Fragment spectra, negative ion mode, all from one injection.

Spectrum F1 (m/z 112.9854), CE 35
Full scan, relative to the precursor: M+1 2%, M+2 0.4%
68.995; 999 <CF3- (CO2 lost)>
Best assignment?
Likely Trifluoroacetic acid, O=C(O)C(F)(F)F (C2HF3O2, [M-H]-). Class: Carboxylic acids and derivatives. This scan alone may not settle the call. RT 11.5 min.
Candidates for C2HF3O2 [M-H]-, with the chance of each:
- Trifluoroacetic acid, O=C(O)C(F)(F)F: 0.77
- not listed: 0.23

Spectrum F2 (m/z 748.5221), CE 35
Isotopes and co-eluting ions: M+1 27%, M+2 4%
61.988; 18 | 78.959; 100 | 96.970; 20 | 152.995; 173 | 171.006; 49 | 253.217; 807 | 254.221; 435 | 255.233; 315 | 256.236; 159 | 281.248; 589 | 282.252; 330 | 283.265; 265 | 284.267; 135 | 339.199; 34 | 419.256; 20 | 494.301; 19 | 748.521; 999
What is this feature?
Best ion formula, uncertain: C40H76O10P-. RT 11.5 min.

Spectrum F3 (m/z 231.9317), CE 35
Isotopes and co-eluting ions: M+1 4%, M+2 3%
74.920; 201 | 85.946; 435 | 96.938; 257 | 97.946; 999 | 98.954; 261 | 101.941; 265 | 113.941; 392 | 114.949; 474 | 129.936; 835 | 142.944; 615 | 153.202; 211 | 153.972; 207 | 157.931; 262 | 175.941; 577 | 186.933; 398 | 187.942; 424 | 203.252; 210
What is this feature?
Reads as inorganic or metal-containing ion. RT 11.5 min.

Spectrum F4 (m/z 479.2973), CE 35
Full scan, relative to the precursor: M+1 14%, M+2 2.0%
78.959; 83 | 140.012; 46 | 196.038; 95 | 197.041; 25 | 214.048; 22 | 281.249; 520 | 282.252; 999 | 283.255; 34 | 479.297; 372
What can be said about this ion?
Composition C23H45NO7P-; not identified further. What was isolated is the M+1 isotope of that ion. RT 11.2 min.

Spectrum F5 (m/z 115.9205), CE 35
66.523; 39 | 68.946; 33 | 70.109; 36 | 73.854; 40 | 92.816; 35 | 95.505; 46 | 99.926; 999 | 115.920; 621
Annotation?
Reads as inorganic or metal-containing ion. This scan alone may not settle the call. RT 11.4 min.

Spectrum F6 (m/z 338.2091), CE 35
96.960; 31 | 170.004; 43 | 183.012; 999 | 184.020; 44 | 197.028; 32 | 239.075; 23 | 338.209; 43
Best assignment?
Composition C16H33O5S-; not identified further. What was isolated is the M+1 isotope of that ion. RT 11.4 min.

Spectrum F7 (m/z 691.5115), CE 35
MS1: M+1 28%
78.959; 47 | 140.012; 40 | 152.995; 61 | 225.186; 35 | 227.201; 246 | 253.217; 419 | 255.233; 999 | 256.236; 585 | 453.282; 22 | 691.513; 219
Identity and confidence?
Likely the lipid PE 32:0 (C37H74NO8P, [M-H]-). What was isolated is the M+1 isotope of that ion. RT 11.2 min.

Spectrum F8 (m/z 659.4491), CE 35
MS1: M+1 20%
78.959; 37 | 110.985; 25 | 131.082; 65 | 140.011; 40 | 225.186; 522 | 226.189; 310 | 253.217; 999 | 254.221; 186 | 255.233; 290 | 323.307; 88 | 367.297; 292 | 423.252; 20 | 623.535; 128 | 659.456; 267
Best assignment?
Lipid PE 30:2 (C35H66NO8P, [M-H]-); chains and positions are not fixed. What was isolated is the M+1 isotope of that ion. RT 11.3 min.

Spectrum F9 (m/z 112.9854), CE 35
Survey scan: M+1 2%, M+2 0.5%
68.995; 999 <CF3- (CO2 lost)> | 112.985; 22 <precursor>
Identity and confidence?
Likely Trifluoroacetic acid, O=C(O)C(F)(F)F (C2HF3O2, [M-H]-). Class: Carboxylic acids and derivatives. This scan alone may not settle the call. RT 11.3 min.
Candidates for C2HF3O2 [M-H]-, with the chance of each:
- Trifluoroacetic acid, O=C(O)C(F)(F)F: 0.77
- not listed: 0.23

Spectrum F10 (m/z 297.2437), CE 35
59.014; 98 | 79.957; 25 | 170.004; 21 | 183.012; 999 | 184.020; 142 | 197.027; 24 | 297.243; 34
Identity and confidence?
C18H33O3-; most likely C18H34O3 as [M-H]-. No structure assigned. The spectrum may be mixed. RT 11.3 min.

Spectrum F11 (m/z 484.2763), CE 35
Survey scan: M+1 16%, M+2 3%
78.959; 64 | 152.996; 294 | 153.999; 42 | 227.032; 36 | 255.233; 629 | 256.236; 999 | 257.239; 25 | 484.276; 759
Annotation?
Composition C22H44O9P-; not identified further. What was isolated is the M+1 isotope of that ion. RT 11.4 min.

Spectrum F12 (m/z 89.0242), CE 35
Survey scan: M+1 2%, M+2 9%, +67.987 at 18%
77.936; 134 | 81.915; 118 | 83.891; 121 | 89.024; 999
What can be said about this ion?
Best ion formula, uncertain: C3H5O3-. May be an in-source fragment. RT 11.4 min.

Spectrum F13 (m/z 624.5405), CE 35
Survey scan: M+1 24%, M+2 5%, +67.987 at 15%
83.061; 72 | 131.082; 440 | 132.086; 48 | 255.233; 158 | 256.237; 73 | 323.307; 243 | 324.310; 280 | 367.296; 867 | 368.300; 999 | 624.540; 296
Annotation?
Composition C37H71N2O5-; not identified further. Class: Carboxylic acids and derivatives. What was isolated is the M+1 isotope of that ion. RT 11.4 min.

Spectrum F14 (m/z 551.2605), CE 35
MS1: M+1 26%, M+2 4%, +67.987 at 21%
78.959; 32 | 152.996; 195 | 227.032; 47 | 255.233; 999 <C16H31O2-> | 256.236; 35 | 483.273; 869 <C22H44O9P- (CHNaO2 lost)> | 484.276; 60
What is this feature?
Tentatively the lipid LPG 16:0 (C22H45O9P, [M-H+HCOONa]-). This ion alone may not settle the call. RT 11.5 min.

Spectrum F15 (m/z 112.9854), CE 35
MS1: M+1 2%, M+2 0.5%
68.995; 999 <CF3- (CO2 lost)> | 112.985; 22 <precursor>
Which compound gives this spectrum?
Likely Trifluoroacetic acid, O=C(O)C(F)(F)F (C2HF3O2, [M-H]-). Class: Carboxylic acids and derivatives. This scan alone may not settle the call. RT 11.2 min.
Candidates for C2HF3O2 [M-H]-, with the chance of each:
- Trifluoroacetic acid, O=C(O)C(F)(F)F: 0.77
- not listed: 0.23

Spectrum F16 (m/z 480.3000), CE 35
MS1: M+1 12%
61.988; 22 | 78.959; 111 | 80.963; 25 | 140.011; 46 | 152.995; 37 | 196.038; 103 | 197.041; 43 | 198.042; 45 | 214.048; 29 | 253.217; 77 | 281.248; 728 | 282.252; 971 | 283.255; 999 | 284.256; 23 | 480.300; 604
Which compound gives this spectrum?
Likely the lipid LPE 18:1 (C23H46NO7P, [M-H]-). What was isolated is the M+2 isotope of that ion. RT 11.2 min.

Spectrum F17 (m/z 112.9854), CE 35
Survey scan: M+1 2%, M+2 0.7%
68.995; 999 <CF3- (CO2 lost)> | 112.985; 23 <precursor>
Identity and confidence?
Likely Trifluoroacetic acid, O=C(O)C(F)(F)F (C2HF3O2, [M-H]-). Class: Carboxylic acids and derivatives. RT 11.6 min.
Candidates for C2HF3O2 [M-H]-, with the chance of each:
- Trifluoroacetic acid, O=C(O)C(F)(F)F: 0.81
- not listed: 0.19

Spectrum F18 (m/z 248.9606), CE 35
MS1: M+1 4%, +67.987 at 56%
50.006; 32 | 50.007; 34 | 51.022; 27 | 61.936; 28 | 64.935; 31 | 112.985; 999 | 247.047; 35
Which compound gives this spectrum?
Reads as inorganic or metal-containing ion. RT 11.5 min.

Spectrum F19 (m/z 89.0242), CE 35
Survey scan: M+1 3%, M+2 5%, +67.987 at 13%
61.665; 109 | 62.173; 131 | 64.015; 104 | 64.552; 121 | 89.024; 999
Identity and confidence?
Best ion formula, uncertain: C3H5O3-. May be an in-source fragment. RT 11.4 min.

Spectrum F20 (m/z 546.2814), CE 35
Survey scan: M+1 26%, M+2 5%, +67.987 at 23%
78.959; 42 <O3P-> | 140.012; 24 | 196.038; 76 | 281.248; 999 <C18H33O2-> | 282.252; 48 | 478.294; 563 <C23H45NO7P- (CHNaO2 lost)> | 479.297; 38
Identity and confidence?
Tentatively the lipid LPE 18:1 (C23H46NO7P, [M-H+HCOONa]-). This ion alone may not settle the call. RT 11.2 min.

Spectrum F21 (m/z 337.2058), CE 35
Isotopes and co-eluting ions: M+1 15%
79.957; 46 | 96.960; 513 <HO4S-> | 122.975; 21 <C2H3O4S-> | 337.205; 999 <precursor>
Which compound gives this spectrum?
Likely 2-tetradecoxyethyl hydrogen sulfate, CCCCCCCCCCCCCCOCCOS(=O)(=O)O or a close isomer (C16H34O5S, [M-H]-). Class: Organic sulfuric acids and derivatives. RT 11.4 min.
Candidates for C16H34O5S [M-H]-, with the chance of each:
- 2-tetradecoxyethyl hydrogen sulfate, CCCCCCCCCCCCCCOCCOS(=O)(=O)O: 0.79
- not listed: 0.21

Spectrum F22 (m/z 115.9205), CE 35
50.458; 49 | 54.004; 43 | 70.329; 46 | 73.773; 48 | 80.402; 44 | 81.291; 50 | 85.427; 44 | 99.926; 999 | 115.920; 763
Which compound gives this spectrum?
Reads as inorganic or metal-containing ion. This scan alone may not settle the call. RT 11.3 min.

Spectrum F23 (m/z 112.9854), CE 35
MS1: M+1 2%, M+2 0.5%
68.995; 999 <CF3- (CO2 lost)>
What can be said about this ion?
Likely Trifluoroacetic acid, O=C(O)C(F)(F)F (C2HF3O2, [M-H]-). Class: Carboxylic acids and derivatives. RT 11.4 min.
Candidates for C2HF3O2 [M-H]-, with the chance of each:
- Trifluoroacetic acid, O=C(O)C(F)(F)F: 0.81
- not listed: 0.19

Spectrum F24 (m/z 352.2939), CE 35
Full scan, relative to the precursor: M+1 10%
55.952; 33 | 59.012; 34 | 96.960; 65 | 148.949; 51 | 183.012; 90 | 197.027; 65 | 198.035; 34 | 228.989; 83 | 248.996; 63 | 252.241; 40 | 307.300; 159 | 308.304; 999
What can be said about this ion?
Composition C22H39O3-; not identified further. What was isolated is the M+1 isotope of that ion. RT 11.5 min.

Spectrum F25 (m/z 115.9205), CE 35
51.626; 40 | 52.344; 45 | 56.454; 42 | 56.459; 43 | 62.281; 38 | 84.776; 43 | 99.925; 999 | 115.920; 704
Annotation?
Reads as inorganic or metal-containing ion. This scan alone may not settle the call. RT 11.2 min.

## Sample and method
Sample origin: Vibrio cholerae
MS platform: Thermo Fusion Orbitrap
Study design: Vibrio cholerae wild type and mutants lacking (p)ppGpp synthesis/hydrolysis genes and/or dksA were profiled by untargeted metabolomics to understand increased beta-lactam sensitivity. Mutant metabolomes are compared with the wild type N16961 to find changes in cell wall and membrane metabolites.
Genotype: wild type
Strain: N16961 background
Method: rp neg
Material: bacterial cells
Study: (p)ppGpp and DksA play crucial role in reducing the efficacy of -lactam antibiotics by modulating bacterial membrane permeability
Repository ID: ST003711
